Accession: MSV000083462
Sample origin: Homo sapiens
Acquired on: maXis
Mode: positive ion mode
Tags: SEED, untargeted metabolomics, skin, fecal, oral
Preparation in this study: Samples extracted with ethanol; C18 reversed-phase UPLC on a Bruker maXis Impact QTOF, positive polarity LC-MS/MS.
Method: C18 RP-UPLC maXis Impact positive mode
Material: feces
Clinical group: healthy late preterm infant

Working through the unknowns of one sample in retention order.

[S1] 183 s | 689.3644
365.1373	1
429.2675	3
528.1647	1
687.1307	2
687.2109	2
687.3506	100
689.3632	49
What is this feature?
Tentative formulas, best first: C30H57O17+ (score 0.12, explains 77%).

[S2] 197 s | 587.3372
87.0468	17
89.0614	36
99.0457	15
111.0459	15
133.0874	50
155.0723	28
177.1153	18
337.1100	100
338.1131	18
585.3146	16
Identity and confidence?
By mass alone: 111.0459 C6H7O2+, 89.0614 C4H9O2+. Commonly read as 89.0614 (polyethylene glycol unit), though other structures fit.

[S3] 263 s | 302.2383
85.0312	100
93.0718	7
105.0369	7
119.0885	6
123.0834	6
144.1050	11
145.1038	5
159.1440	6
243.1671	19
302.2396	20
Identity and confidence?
Losses from the precursor: C3H9N to 243.1671. By mass alone: 93.0718 C7H9+.

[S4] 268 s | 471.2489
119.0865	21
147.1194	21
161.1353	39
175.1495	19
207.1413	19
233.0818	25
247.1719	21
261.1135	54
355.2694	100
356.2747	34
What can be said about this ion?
No confident match or formula.

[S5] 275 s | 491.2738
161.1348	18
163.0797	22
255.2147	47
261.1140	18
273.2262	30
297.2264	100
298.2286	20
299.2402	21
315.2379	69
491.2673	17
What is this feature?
Losses from the precursor: C6H8O6 to 315.2379.

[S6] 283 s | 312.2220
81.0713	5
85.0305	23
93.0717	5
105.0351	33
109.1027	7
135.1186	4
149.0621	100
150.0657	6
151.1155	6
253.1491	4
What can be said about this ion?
The ion is C17H30NO4+. Much of the strong signal is not assigned to this ion.

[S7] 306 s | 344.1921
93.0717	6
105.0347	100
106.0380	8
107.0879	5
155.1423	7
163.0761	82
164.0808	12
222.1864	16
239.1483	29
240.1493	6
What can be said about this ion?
By mass alone: 93.0717 C7H9+.

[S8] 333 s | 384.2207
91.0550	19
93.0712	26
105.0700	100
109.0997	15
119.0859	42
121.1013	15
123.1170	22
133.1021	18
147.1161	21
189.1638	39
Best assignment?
Best ion formula, uncertain: C20H34NO4S+.
Peak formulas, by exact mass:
189.1638 C14H21+ (C6H13NO4S lost)
147.1161 C11H15+
133.1021 C10H13+
123.1170 C9H15+
121.1013 C9H13+
119.0859 C9H11+
109.0997 C8H13+
105.0700 C8H9+
93.0712 C7H9+
91.0550 C7H7+

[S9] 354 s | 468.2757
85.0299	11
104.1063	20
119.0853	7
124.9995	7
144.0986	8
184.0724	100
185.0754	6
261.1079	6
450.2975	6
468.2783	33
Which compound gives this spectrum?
Probably PC 13:0, C21H42NO8P, as [M+H]+.
Peak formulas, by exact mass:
468.2783 C21H43NO8P+ (precursor)
261.1079 C8H22O7P+
184.0724 C5H15NO4P+
124.9995 C2H6O4P+
119.0853 C9H11+
104.1063 C5H14NO+
85.0299 C4H5O2+
